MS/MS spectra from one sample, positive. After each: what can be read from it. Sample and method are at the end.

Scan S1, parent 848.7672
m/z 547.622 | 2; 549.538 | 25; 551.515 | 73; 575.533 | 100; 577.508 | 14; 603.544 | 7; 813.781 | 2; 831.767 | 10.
Composition C53H102NO6+; not identified further. A better scan would help confirm this. Much of the strong signal is not assigned to this ion. Observed at 27.8 min.

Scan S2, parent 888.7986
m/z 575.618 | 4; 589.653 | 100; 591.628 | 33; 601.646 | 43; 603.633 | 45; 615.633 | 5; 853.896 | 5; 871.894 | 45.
Best ion formula, uncertain: C56H106NO6+. A better scan would help confirm this. Observed at 27.9 min.

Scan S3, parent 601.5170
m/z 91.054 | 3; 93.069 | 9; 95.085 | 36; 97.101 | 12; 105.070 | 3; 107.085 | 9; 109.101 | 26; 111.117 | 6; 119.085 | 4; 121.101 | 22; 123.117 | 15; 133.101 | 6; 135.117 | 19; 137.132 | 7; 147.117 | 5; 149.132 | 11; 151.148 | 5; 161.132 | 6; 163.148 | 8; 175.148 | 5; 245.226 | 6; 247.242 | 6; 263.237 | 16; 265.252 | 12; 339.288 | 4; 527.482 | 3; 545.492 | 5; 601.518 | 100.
Best ion formula, uncertain: C39H69O4+. Observed at 27.9 min.
Assigned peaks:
m/z 601.518 C39H69O4+ (precursor)
m/z 545.492 C36H65O3+
m/z 527.482 C36H63O2+
m/z 339.288 C21H39O3+
m/z 265.252 C18H33O+
m/z 263.237 C18H31O+
m/z 247.242 C18H31+
m/z 245.226 C18H29+
m/z 175.148 C13H19+
m/z 163.148 C12H19+
m/z 161.132 C12H17+
m/z 151.148 C11H19+
m/z 149.132 C11H17+
m/z 147.117 C11H15+
m/z 137.132 C10H17+
m/z 135.117 C10H15+
m/z 133.101 C10H13+
m/z 123.117 C9H15+
m/z 121.101 C9H13+
m/z 119.085 C9H11+
m/z 111.117 C8H15+
m/z 109.101 C8H13+
m/z 107.085 C8H11+
m/z 105.070 C8H9+
m/z 97.101 C7H13+
m/z 95.085 C7H11+
m/z 93.069 C7H9+
m/z 91.054 C7H7+

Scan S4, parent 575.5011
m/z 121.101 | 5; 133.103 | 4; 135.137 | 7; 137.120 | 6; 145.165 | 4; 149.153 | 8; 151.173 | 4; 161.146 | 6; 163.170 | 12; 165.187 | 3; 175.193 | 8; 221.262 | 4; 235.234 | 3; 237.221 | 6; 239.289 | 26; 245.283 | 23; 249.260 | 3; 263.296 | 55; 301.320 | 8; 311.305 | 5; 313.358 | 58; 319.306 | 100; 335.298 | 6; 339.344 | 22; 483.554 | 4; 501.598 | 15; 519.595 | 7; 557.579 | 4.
Composition C37H67O4+; not identified further. A better scan would help confirm this. Observed at 27.9 min.

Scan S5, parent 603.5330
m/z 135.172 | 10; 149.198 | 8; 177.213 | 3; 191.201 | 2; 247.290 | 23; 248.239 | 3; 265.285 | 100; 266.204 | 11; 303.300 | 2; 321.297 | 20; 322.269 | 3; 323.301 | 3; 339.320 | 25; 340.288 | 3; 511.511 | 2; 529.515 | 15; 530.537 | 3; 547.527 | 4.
Best ion formula, uncertain: C39H71O4+. Observed at 28.2 min.

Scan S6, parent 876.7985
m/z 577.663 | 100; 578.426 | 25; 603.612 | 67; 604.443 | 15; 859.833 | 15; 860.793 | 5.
Composition C55H106NO6+; not identified further. A better scan would help confirm this. Observed at 28.1 min.

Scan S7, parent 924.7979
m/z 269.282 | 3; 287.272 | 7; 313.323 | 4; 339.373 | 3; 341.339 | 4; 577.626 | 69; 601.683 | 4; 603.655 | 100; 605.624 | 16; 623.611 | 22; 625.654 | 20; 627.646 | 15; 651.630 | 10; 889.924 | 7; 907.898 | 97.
Best ion formula, uncertain: C59H106NO6+. Observed at 27.7 min.

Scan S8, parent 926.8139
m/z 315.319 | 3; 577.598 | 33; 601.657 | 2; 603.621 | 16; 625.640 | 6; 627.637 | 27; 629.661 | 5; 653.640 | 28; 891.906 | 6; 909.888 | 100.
Best ion formula, uncertain: C59H108NO6+. Observed at 28.0 min.

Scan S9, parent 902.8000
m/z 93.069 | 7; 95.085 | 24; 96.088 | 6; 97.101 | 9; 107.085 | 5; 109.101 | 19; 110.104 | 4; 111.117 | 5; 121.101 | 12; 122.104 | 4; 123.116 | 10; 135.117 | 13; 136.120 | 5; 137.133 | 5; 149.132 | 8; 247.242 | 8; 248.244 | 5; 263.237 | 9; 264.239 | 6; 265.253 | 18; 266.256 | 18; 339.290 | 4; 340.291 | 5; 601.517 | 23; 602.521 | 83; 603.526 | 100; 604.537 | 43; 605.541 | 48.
By mass alone: 149.132 C11H17+, 135.117 C10H15+, 123.116 C9H15+, 121.101 C9H13+, 111.117 C8H15+, 109.101 C8H13+, 107.085 C8H11+, 97.101 C7H13+, 95.085 C7H11+, 93.069 C7H9+. No formula scored well. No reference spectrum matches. Observed at 27.7 min.

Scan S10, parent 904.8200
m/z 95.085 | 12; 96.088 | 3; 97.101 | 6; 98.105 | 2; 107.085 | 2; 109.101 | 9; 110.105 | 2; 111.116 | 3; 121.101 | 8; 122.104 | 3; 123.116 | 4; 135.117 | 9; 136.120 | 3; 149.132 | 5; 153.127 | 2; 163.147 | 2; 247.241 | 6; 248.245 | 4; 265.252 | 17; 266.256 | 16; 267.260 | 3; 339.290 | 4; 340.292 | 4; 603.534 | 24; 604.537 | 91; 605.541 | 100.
Best ion formula, uncertain: C57H108NO6+. The selected precursor is its M+2 isotope peak. Observed at 28.2 min.

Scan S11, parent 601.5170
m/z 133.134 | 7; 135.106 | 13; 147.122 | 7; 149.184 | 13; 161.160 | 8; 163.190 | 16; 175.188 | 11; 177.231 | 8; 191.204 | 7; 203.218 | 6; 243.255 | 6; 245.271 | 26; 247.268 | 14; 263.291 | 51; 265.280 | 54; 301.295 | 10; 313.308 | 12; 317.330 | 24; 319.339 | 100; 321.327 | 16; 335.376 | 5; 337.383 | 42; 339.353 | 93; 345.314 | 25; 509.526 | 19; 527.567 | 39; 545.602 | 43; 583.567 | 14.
Best ion formula, uncertain: C39H69O4+. Observed at 27.9 min.

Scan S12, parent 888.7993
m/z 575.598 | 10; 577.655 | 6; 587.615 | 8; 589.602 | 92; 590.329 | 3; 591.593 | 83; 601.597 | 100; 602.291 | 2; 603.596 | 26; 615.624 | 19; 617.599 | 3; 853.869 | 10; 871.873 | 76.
Best ion formula, uncertain: C56H106NO6+. A better scan would help confirm this. Observed at 28.1 min.

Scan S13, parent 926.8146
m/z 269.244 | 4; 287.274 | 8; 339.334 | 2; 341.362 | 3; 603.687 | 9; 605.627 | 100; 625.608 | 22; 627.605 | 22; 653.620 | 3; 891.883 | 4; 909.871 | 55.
Best ion formula, uncertain: C59H108NO6+. A better scan would help confirm this. Observed at 28.1 min.

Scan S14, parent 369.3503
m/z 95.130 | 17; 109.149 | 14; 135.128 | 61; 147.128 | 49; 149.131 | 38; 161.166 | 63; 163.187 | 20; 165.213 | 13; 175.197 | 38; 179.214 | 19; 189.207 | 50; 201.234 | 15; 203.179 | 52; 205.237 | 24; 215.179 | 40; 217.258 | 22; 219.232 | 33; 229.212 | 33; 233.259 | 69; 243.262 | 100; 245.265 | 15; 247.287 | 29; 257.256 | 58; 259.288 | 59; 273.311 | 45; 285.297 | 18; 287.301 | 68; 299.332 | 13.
Best ion formula, uncertain: C27H45+. A better scan would help confirm this. Much of the strong signal is not assigned to this ion. Observed at 28.1 min.

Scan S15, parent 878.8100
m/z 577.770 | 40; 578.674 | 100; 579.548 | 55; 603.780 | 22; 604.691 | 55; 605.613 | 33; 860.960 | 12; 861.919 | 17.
Best ion formula, uncertain: C55H106NO6+. The selected precursor is its M+2 isotope peak. Observed at 28.1 min.

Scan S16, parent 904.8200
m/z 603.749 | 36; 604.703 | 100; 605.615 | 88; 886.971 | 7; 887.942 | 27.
Best ion formula, uncertain: C57H108NO6+. The selected precursor is its M+2 isotope peak. Observed at 28.2 min.

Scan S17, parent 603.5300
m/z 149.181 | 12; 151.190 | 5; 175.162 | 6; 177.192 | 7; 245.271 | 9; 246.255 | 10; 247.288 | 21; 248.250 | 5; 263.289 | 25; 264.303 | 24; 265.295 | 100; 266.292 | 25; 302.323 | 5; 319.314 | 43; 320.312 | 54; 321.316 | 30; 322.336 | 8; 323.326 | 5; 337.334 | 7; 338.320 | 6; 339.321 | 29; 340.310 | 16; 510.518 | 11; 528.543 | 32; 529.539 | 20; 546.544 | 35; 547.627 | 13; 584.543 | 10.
Best ion formula, uncertain: C39H71O4+. A better scan would help confirm this. Observed at 27.8 min.

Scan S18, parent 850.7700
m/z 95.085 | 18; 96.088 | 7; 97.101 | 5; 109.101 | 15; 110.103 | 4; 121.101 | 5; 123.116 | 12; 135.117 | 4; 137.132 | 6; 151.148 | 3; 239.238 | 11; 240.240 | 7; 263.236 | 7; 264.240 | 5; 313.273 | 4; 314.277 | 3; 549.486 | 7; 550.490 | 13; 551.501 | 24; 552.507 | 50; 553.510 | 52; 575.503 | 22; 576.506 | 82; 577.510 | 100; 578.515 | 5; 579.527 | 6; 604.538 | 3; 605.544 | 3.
By mass alone: 137.132 C10H17+, 123.116 C9H15+, 121.101 C9H13+, 109.101 C8H13+, 97.101 C7H13+, 95.085 C7H11+. No formula scored well. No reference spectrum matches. Observed at 27.8 min.

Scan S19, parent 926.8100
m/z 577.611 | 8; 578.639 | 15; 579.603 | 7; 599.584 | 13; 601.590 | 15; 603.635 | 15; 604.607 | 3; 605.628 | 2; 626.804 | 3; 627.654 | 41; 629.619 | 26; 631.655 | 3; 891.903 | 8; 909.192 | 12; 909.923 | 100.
Best ion formula, uncertain: C59H106NO6+. The selected precursor is its M+2 isotope peak. Observed at 27.8 min.

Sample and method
Instrument: LTQ Velos ETD
Study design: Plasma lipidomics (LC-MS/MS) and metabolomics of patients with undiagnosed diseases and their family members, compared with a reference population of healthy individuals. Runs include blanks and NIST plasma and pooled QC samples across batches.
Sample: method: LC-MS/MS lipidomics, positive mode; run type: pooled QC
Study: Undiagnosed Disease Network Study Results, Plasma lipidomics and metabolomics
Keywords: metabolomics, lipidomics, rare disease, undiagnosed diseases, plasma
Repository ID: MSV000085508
